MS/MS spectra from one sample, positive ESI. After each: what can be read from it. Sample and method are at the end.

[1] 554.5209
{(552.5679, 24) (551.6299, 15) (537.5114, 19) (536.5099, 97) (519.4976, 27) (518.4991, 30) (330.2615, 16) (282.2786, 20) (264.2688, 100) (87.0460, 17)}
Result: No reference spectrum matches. No confident formula. Losses from the precursor: H2O to 536.5099, 2 H2O to 518.4991. Elutes at 9.5 min.

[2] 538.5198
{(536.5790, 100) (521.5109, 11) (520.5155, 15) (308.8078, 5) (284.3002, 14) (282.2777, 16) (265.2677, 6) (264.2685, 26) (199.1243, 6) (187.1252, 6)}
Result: Ion C34H68NO3+, likely [M+H]+ of C34H67NO3; structure open. Elutes at 9.9 min.

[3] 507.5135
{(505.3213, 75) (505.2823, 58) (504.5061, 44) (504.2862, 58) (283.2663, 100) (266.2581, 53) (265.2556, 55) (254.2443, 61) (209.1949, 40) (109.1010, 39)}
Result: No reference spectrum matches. No confident formula. Low-mass fragments fit 109.1010 C8H13+. Elutes at 9.7 min.

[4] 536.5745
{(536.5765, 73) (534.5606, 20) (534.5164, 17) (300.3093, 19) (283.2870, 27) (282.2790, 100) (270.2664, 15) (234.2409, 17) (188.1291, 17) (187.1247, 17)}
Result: Ion formula probably C36H74NO+. A better scan would help confirm this. Elutes at 9.3 min.

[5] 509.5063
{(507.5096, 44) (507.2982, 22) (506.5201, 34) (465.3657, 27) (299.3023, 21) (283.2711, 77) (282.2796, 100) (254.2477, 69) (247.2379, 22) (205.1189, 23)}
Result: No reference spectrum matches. No confident formula. Elutes at 9.7 min.

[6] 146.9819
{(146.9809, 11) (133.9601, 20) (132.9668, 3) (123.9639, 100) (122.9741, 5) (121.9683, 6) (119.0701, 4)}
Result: Likely inorganic or metal-containing ion. (p = 0.80). Elutes at 10.1 min.

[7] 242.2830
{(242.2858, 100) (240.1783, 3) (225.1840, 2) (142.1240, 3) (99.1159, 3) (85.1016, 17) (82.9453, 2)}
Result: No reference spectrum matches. Candidate ion formulas, none certain: C16H36N+ (47% of fragment height). Low-mass fragments fit 99.1159 C7H15+, 85.1016 C6H13+. Elutes at 10.0 min.

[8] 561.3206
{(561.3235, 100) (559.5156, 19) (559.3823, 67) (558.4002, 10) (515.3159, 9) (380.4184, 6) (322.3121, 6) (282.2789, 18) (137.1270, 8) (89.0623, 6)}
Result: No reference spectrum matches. No confident formula. Losses from the precursor: CH2O2 to 515.3159. Elutes at 9.7 min.

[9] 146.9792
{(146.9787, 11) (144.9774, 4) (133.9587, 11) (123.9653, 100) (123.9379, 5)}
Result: Likely inorganic or metal-containing ion. (p = 0.80). Elutes at 9.8 min.

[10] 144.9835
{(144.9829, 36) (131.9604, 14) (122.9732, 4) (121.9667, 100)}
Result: Ion formula probably C5H2N2NaS+. A better scan would help confirm this. Some main peaks are unassigned, so the spectrum may be mixed. Elutes at 10.2 min.

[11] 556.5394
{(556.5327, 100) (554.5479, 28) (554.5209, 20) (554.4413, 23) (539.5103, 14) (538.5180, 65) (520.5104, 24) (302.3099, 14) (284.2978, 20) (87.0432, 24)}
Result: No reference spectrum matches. No confident formula. Losses from the precursor: NH3 to 539.5103. Low-mass fragments fit 87.0432 C4H7O2+. Elutes at 9.4 min.

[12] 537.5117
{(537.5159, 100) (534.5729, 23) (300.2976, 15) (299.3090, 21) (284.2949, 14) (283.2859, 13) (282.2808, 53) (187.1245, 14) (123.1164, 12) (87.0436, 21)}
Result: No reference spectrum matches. No confident formula. Low-mass fragments fit 123.1164 C9H15+, 87.0436 C4H7O2+. Elutes at 9.2 min.

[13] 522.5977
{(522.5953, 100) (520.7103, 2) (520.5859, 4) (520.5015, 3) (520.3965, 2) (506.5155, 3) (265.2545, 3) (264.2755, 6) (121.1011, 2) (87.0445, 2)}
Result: Ion formula probably C36H76N+. Elutes at 9.9 min.

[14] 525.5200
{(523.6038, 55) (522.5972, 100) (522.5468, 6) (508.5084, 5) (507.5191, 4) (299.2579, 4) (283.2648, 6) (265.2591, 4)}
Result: Ion formula probably C34H69O3+. A better scan would help confirm this. Some main peaks are unassigned, so the spectrum may be mixed. Elutes at 9.7 min.

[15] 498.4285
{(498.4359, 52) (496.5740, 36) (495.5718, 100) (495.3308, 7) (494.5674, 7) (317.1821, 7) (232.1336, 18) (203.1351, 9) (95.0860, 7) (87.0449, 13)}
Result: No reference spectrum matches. No confident formula. Low-mass fragments fit 95.0860 C7H11+, 87.0449 C4H7O2+. Elutes at 9.9 min.

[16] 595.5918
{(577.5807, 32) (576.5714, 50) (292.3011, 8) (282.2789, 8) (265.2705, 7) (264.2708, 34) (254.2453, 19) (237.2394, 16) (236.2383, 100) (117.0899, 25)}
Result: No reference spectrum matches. No confident formula. Losses from the precursor: H2O to 577.5807. Elutes at 9.3 min.

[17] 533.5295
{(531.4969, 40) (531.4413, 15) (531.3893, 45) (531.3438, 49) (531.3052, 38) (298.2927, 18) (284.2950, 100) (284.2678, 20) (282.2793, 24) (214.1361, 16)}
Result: Ion formula probably C36H69O2+. A better scan would help confirm this. Some main peaks are unassigned, so the spectrum may be mixed. Elutes at 9.7 min.

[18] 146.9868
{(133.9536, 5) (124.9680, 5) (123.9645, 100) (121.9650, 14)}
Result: Likely inorganic or metal-containing ion. (p = 0.80). Elutes at 10.2 min.

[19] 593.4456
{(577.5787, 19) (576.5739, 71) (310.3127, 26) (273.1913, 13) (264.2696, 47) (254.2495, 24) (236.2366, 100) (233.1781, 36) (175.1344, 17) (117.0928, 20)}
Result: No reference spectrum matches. No confident formula. Elutes at 9.3 min.

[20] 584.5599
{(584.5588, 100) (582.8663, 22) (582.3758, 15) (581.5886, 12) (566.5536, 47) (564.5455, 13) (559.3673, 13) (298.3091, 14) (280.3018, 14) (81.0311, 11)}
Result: Ion formula C36H74NO4+; adduct and structure open. Elutes at 9.9 min.

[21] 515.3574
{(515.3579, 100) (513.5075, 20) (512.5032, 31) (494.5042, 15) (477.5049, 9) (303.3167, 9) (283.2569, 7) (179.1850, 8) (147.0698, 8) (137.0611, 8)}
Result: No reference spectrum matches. No confident formula. Elutes at 9.4 min.

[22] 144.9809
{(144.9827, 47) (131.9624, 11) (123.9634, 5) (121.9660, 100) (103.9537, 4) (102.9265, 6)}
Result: Likely inorganic or metal-containing ion. (p = 0.80). Elutes at 9.9 min.

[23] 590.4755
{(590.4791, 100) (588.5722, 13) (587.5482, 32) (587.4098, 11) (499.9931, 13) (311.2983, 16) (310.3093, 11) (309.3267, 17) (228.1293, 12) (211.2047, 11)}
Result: Ion formula probably C36H64NO5+. A better scan would help confirm this. Elutes at 9.7 min.

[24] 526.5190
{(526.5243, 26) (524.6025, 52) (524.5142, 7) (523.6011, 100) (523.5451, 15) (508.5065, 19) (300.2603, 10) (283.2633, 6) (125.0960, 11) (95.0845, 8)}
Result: Ion formula probably C33H68NO3+. Some main peaks are unassigned, so the spectrum may be mixed. Elutes at 9.7 min.

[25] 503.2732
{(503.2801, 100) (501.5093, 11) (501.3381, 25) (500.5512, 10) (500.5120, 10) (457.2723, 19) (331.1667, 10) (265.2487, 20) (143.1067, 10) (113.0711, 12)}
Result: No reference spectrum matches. No confident formula. Low-mass fragments fit 143.1067 C8H15O2+, 113.0711 C5H9N2O+. Elutes at 9.8 min.

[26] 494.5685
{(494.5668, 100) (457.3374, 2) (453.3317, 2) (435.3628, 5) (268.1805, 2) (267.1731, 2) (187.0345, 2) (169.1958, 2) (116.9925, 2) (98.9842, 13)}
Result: Ion formula probably C34H72N+. A better scan would help confirm this. Elutes at 9.3 min.

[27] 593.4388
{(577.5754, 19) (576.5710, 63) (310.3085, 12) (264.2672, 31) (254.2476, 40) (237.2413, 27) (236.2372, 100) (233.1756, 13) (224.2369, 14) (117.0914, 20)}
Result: Tentatively the lipid HexCer 24:1;O3 (C30H57NO9, [M+NH4]+). A better scan would help confirm this. (p = 0.69). Elutes at 9.3 min.
Annotated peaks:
117.0914 C6H13O2+
224.2369 C15H30N+
233.1756 C12H25O4+
236.2372 C16H30N+
254.2476 C16H32NO+
264.2672 C18H34N+
310.3085 C20H40NO+

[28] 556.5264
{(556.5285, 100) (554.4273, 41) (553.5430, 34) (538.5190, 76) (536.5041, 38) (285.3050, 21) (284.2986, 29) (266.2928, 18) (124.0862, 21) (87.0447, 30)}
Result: Ion formula C34H70NO4+; adduct and structure open. A better scan would help confirm this. Elutes at 9.4 min.

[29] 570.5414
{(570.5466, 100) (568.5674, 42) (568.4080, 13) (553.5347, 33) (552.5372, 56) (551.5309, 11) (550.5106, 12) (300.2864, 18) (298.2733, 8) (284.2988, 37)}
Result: Ion formula C35H72NO4+; adduct and structure open. A better scan would help confirm this. Elutes at 9.6 min.

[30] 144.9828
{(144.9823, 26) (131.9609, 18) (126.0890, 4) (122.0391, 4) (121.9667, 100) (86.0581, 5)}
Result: Ion formula probably C5H2N2NaS+. Some main peaks are unassigned, so the spectrum may be mixed. Elutes at 9.8 min.

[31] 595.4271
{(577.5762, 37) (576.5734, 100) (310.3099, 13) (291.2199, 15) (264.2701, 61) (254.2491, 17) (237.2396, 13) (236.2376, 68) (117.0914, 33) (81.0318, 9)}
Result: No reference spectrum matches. No confident formula. Low-mass fragments fit 117.0914 C6H13O2+. Elutes at 9.3 min.

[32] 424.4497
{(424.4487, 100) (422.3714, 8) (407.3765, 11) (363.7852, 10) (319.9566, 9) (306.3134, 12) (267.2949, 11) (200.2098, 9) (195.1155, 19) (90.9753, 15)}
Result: Ion formula probably C28H58NO+. A better scan would help confirm this. Elutes at 9.9 min.

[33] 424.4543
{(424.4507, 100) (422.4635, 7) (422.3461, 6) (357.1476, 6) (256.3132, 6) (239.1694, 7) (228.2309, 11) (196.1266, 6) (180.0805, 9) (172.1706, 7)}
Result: Ion formula probably C28H58NO+. A better scan would help confirm this. Elutes at 10.0 min.

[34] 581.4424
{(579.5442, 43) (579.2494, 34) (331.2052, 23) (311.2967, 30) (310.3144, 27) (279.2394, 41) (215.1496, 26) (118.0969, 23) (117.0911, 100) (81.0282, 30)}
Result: Ion formula probably C32H62NaO7+. A better scan would help confirm this. Elutes at 9.2 min.

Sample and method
Organism: Homo sapiens
Acquired on: maXis
Preparation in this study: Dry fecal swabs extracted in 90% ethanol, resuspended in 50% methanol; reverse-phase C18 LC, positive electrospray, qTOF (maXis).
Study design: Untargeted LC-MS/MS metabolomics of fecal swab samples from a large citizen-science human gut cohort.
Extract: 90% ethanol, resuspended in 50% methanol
Material: feces
Study: AmericanGut3K dataset
